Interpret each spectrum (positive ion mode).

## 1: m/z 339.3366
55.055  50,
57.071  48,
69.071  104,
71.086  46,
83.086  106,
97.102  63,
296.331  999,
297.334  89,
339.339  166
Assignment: Tentatively [(Z)-icos-11-enyl]urea, CCCCCCCCC=CCCCCCCCCCCNC(N)=O or a related isomer (C21H42N2O, [M+H]+). Likely class: Carboximidic acids and derivatives. RT = 582 s.
Fragment ions: 55.055 = C4H7+; 57.071 = C4H9+; 69.071 = C5H9+; 71.086 = C5H11+; 83.086 = C6H11+; 97.102 = C7H13+; 296.331 = C20H42N+ (loss of HNCO); 339.339 = C21H43N2O+ (precursor)
Possible structures for C21H42N2O [M+H]+ (probability): [(Z)-icos-11-enyl]urea, CCCCCCCCC=CCCCCCCCCCCNC(N)=O, p=0.52; not listed, p=0.48

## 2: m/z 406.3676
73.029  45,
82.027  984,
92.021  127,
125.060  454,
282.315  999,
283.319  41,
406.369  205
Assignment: Best ion formula, uncertain: C26H48NO2+. A better scan would help confirm this. RT = 583 s

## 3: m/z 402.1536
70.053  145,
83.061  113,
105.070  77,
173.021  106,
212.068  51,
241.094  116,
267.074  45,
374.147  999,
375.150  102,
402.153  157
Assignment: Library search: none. Formula: undetermined. By mass alone: 105.070 C8H9+, 83.061 C4H7N2+. RT = 583 s

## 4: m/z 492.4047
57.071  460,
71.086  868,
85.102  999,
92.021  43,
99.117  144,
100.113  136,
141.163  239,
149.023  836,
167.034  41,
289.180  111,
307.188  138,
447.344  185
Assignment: Tentatively Diundecyl phthalate, CCCCCCCCCCCOC(=O)c1ccccc1C(=O)OCCCCCCCCCCC or a related isomer (C30H50O4, [M+NH4]+). RT = 584 s.
Fragment ions: 57.071 = C4H9+; 71.086 = C5H11+; 85.102 = C6H13+; 99.117 = C7H15+; 141.163 = C10H21+; 149.023 = C8H5O3+; 167.034 = C8H7O4+
Possible structures for C30H50O4 [M+NH4]+ (probability): Diundecyl phthalate, CCCCCCCCCCCOC(=O)c1ccccc1C(=O)OCCCCCCCCCCC, p=0.09; 1-O-decyl 2-O-dodecyl benzene-1,2-dicarboxylate, CCCCCCCCCCCCOC(=O)c1ccccc1C(=O)OCCCCCCCCCC, p=0.04; bis(9-methyldecyl) benzene-1,2-dicarboxylate, CC(C)CCCCCCCCOC(=O)c1ccccc1C(=O)OCCCCCCCCC(C)C, p=0.03; not listed, p=0.84

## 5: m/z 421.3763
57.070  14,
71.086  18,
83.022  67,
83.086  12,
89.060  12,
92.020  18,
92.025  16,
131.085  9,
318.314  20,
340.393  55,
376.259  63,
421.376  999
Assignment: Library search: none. Formula: undetermined. By mass alone: 92.025 C4H2N3+, 89.060 C4H9O2+, 83.086 C6H11+, 71.086 C5H11+, 57.070 C4H9+. Often a marker: 89.060 (polyethylene glycol unit); isomers are possible. RT = 584 s

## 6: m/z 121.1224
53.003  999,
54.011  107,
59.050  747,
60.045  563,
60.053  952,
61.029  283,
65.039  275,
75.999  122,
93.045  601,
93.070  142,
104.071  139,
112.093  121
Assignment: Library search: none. Formula: undetermined. RT = 585 s

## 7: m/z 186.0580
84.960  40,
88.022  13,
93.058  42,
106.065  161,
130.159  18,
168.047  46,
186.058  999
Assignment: Best ion formula, uncertain: C8H12NO2S+. RT = 585 s.
Fragment ions: 88.022 = C3H6NS+ (loss of C5H6O2); 93.058 = C6H7N+•; 106.065 = C7H8N+ (loss of CH4O2S); 168.047 = C8H10NOS+ (loss of H2O); 186.058 = C8H12NO2S+ (precursor)

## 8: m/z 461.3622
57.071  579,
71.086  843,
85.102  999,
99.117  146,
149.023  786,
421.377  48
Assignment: Tentatively CC(C)CCCCCCCCOC(=O)c1ccccc1C(=O)OCCCCCCCC(C)C or a related isomer (C29H48O4, [M+H]+). Likely class: Benzene and substituted derivatives. RT = 585 s.
Fragment ions: 57.071 = C4H9+; 71.086 = C5H11+; 85.102 = C6H13+; 99.117 = C7H15+; 149.023 = C8H5O3+
Possible structures for C29H48O4 [M+H]+ (probability): CC(C)CCCCCCCCOC(=O)c1ccccc1C(=O)OCCCCCCCC(C)C, p=0.16; 1-O-decyl 2-O-undecyl benzene-1,2-dicarboxylate, CCCCCCCCCCCOC(=O)c1ccccc1C(=O)OCCCCCCCCCC, p=0.08; CC(C)CCCCCCCCCCOC(=O)c1ccccc1C(=O)OCCCCCC(C)C, p=0.05; 1-O-decyl 2-O-(9-methyldecyl) benzene-1,2-dicarboxylate, CCCCCCCCCCOC(=O)c1ccccc1C(=O)OCCCCCCCCC(C)C, p=0.04; 2-O-(8-methylnonyl) 1-O-undecyl benzene-1,2-dicarboxylate, CCCCCCCCCCCOC(=O)c1ccccc1C(=O)OCCCCCCCC(C)C, p=0.03; not listed, p=0.64

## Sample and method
Source: Homo sapiens
Acquired on: Q-Exactive MS
Study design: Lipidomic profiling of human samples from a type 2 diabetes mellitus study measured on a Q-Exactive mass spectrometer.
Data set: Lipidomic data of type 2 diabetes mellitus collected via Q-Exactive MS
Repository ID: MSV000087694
